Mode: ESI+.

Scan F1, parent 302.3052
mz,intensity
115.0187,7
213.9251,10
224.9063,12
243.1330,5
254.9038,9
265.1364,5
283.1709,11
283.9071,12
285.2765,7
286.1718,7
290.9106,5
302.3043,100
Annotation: Tentative composition C18H40NO2+. Retention 315 s.

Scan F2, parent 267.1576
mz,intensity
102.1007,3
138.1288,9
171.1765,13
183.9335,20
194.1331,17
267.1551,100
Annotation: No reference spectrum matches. No confident formula. Retention 358 s.

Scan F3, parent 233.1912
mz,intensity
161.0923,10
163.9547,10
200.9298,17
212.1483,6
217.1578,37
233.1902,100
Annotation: Tentative composition C16H25O+. Retention 387 s.

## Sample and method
MS platform: maXis
Method: C18 reverse phase, ESI positive, maXis
Run type: blank
Project: Shiseido skin samples
MassIVE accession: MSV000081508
